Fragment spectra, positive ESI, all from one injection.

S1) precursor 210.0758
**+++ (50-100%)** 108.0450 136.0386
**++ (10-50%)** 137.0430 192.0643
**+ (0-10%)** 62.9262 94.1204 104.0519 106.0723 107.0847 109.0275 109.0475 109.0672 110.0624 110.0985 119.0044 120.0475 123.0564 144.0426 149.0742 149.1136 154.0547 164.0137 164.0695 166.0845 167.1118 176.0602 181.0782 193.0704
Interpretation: Likely 2-hydroxy-5-(propanoylamino)benzoic acid, CCC(=O)Nc1ccc(O)c(C(=O)O)c1 (C10H11NO4, [M+H]+). Estimated probability 0.77. It comes off at 3.2 min.
Structure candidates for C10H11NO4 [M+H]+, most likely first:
2-hydroxy-5-(propanoylamino)benzoic acid, CCC(=O)Nc1ccc(O)c(C(=O)O)c1, p=77%
not listed, p=23%
Annotated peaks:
108.0450: C6H6NO+
109.0275: C6H5O2+
136.0386: C7H6NO2+ loss of C3H6O2
164.0695: C9H10NO2+ loss of CH2O2
192.0643: C10H10NO3+ loss of H2O

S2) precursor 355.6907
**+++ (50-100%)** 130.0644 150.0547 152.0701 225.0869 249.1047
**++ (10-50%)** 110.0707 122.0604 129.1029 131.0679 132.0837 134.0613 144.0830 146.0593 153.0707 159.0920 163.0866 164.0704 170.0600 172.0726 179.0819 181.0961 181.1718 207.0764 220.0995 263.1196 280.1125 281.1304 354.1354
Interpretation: No formula scored well. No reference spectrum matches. It comes off at 3.2 min.

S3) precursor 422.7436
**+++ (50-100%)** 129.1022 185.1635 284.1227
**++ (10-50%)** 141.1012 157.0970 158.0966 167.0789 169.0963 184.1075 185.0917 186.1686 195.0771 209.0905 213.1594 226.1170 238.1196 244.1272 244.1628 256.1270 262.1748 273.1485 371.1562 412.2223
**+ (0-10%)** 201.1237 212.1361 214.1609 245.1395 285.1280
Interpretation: No formula scored well. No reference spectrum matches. It comes off at 2.7 min.

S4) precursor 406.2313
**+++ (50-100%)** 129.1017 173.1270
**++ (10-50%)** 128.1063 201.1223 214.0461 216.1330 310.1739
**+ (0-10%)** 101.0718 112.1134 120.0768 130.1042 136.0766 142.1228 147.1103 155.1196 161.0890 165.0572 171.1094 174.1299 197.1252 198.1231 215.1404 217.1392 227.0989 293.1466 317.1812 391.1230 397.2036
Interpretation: Small ions: 112.1134 C7H14N+, 101.0718 C4H9N2O+. No formula scored well. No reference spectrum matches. It comes off at 3.1 min.

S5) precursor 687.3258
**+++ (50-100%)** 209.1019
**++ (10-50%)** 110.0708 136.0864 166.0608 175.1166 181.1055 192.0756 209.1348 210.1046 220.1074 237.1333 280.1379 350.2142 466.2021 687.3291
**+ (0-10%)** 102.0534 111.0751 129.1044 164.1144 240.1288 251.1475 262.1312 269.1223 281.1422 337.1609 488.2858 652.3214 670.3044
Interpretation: Small ions: 102.0534 C4H8NO2+. No formula scored well. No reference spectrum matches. It comes off at 3.1 min.

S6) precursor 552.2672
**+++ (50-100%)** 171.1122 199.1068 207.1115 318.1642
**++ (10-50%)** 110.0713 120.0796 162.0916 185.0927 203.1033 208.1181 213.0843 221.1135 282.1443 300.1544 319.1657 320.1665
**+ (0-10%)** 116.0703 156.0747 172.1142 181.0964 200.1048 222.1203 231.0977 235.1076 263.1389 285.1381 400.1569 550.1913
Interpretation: C25H38N5O9+; most likely C25H37N5O9 as [M+H]+. No structure assigned. Estimated probability 0.89. It comes off at 2.9 min.
Structure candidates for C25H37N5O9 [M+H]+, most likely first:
CC(O)C(NC(=O)C(NC(=O)C1CCCN1C(=O)C(Cc1ccccc1)NC(=O)C(N)CO)C(C)O)C(=O)O (in silico), p=19%
not listed, p=81%
Annotated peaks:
110.0713: C5H8N3+
116.0703: C5H10NO2+
156.0747: C6H10N3O2+
162.0916: C10H12NO+
171.1122: C8H15N2O2+
181.0964: C9H13N2O2+
185.0927: C8H13N2O3+
199.1068: C9H15N2O3+
203.1033: C8H15N2O4+
207.1115: C11H15N2O2+
221.1135: C8H17N2O5+
231.0977: C9H15N2O5+
235.1076: C12H15N2O3+
263.1389: C14H19N2O3+
282.1443: C13H20N3O4+
300.1544: C13H22N3O5+
400.1569: C18H26NO9+

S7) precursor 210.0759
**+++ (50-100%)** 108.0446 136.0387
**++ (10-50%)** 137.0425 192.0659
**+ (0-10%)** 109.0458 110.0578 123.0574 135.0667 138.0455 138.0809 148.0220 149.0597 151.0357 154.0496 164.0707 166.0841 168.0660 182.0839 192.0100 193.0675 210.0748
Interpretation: Likely 2-hydroxy-5-(propanoylamino)benzoic acid, CCC(=O)Nc1ccc(O)c(C(=O)O)c1 (C10H11NO4, [M+H]+). Class: Benzene and substituted derivatives. Estimated probability 0.77. It comes off at 3.3 min.
Structure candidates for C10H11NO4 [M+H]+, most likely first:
2-hydroxy-5-(propanoylamino)benzoic acid, CCC(=O)Nc1ccc(O)c(C(=O)O)c1, p=77%
not listed, p=23%
Annotated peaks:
108.0446: C6H6NO+
110.0578: C6H8NO+
136.0387: C7H6NO2+ loss of C3H6O2
164.0707: C9H10NO2+ loss of CH2O2
166.0841: C9H12NO2+ loss of CO2
192.0659: C10H10NO3+ loss of H2O
210.0748: C10H12NO4+ (precursor)

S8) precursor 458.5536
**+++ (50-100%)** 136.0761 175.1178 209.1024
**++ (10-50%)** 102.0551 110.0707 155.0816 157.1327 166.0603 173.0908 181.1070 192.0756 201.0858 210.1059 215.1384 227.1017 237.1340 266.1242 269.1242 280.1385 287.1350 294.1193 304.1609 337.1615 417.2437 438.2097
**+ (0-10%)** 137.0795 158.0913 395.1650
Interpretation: Small ions: 102.0551 C4H8NO2+. No formula scored well. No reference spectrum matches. It comes off at 3.1 min.

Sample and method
Species: Homo sapiens
Mass spectrometer: maXis
Study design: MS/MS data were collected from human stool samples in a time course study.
Method: maXis instrument, MS/MS
Material: stool
Data set: Human Stool Study from Human Stool
Repository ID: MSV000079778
